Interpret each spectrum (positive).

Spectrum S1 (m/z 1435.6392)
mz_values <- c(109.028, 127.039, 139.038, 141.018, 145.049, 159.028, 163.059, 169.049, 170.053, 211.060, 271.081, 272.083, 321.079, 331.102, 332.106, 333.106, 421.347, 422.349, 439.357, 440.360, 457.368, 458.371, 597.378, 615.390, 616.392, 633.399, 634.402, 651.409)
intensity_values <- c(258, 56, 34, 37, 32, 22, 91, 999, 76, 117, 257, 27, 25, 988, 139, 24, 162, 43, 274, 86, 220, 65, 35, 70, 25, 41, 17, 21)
Small ions: 127.039 C6H7O3+, 109.028 C6H5O2+. It comes off at 5.4 min.

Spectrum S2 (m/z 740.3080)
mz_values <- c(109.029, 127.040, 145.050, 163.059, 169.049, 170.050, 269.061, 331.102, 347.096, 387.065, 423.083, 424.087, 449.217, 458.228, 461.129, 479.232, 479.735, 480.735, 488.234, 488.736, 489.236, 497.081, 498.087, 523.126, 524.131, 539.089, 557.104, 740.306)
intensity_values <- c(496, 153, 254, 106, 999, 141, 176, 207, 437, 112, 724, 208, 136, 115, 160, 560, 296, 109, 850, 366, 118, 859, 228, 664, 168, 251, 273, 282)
Small ions: 109.029 C6H5O2+. It comes off at 5.4 min.

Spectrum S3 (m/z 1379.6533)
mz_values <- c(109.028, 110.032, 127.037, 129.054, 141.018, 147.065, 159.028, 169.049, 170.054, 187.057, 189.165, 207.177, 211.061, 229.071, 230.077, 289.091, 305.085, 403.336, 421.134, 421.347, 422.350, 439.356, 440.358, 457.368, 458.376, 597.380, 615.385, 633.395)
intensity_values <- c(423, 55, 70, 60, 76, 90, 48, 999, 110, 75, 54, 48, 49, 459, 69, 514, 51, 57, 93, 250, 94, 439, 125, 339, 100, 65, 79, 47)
ann <- c("C6H5O2+", NA, NA, "C6H9O3+", "C6H5O4+", "C6H11O4+", "C6H7O5+", "C8H9O4+", NA, NA, NA, NA, NA, "C10H13O6+", NA, "C12H17O8+", "C12H17O9+", "C30H43+", "C17H25O12+", "C30H45O+", NA, "C30H47O2+", NA, "C30H49O3+", "C30H50O3+•", NA, NA, NA)
Tentative composition C65H103O31+. It comes off at 5.2 min.

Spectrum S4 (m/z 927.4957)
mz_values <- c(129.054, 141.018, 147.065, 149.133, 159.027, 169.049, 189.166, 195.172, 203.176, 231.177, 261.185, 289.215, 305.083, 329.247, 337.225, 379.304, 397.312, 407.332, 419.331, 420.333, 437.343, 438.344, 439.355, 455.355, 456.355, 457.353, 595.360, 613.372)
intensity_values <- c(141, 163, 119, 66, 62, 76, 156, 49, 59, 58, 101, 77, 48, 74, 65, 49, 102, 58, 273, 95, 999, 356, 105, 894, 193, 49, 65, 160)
C47H75O18+; most likely C47H74O18 as [M+H]+. No structure assigned. It comes off at 5.3 min.

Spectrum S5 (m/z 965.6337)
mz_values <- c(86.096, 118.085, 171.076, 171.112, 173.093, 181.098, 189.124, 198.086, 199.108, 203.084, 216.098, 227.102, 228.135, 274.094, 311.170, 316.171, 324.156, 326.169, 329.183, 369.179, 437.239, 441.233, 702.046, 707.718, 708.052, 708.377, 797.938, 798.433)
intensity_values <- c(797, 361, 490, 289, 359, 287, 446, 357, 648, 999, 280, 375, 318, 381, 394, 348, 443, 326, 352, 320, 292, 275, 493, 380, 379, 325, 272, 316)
Small ions: 171.112 C8H15N2O2+, 171.076 C7H11N2O3+, 118.085 C5H12NO2+, 86.096 C5H12N+. It comes off at 4.9 min.

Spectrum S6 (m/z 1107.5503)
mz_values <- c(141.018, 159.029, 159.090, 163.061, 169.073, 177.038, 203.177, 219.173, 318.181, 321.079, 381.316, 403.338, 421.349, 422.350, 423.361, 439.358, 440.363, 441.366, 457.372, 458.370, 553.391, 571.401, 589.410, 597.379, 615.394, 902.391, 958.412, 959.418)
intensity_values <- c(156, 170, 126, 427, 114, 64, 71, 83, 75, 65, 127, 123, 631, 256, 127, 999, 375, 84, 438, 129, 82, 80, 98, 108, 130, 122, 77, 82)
Small ions: 141.018 C6H5O4+. It comes off at 5.0 min.

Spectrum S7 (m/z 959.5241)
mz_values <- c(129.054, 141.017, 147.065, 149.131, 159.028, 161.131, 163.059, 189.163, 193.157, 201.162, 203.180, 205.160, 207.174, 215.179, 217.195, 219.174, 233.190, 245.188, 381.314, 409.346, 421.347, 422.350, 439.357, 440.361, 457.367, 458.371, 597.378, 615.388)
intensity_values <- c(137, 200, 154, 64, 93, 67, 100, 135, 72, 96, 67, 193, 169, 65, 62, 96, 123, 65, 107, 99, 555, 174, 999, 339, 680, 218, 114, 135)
ann <- c("C6H9O3+", NA, "C6H11O4+", "C11H17+", "C6H7O5+", NA, "C6H11O5+", "C14H21+", NA, "C15H21+", "C15H23+", NA, "C14H23O+", "C16H23+", "C16H25+", "C15H23O+", "C16H25O+", NA, "C27H41O+", "C29H45O+", "C30H45O+", NA, "C30H47O2+", NA, "C30H49O3+", NA, "C36H53O7+", "C36H55O8+")
[M+H]+ of C48H78O19; a weak lead is CC1OC(OC2C(OC3C(OC4CCC5(C)C(CCC6(C)C5CC=C5C7CC(C)(CO)CC(O)C7(C)CCC56C)C4(C)CO)OC(C(=O)O)C(O)C3O)OC(CO)C(O)C2O)C(O)C(O)C1O or something close to it. It comes off at 5.0 min.
Ranked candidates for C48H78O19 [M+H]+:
- CC1OC(OC2C(OC3C(OC4CCC5(C)C(CCC6(C)C5CC=C5C7CC(C)(CO)CC(O)C7(C)CCC56C)C4(C)CO)OC(C(=O)O)C(O)C3O)OC(CO)C(O)C2O)C(O)C(O)C1O (26%)
- soyasaponin A3, CC1OC(OC2C(OC3C(OC4CCC5(C)C(CCC6(C)C5CC=C5C7CC(C)(C)C(O)C(O)C7(C)CCC56C)C4(C)CO)OC(C(=O)O)C(O)C3O)OC(CO)C(O)C2O)C(O)C(O)C1O (11%)
- CC1OC(OC2C(OC3C(OC4CCC5(C)C(CCC6(C)C5CC=C5C7CC(C)(CO)C(C)C(O)C7(C)CCC56C)C4CO)OC(C(=O)O)C(O)C3O)OC(CO)C(O)C2O)C(O)C(O)C1O (5%)
- other (58%)

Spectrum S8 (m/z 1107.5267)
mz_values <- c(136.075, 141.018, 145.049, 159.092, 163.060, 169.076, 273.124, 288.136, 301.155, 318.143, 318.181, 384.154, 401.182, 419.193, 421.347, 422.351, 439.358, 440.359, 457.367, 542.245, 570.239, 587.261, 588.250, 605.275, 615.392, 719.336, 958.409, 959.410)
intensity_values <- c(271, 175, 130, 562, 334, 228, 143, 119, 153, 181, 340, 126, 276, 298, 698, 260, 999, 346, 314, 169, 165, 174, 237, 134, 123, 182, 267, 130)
Small ions: 141.018 C6H5O4+, 136.075 C8H10NO+. It comes off at 5.0 min.

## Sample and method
Source given for the study: food metagenome
Acquired on: maXis
Method: C18 RP-UHPLC maXis positive
Material: corn-soy-whey blend
Extract: methanol
Project: Peanut powders and RUSF
Repository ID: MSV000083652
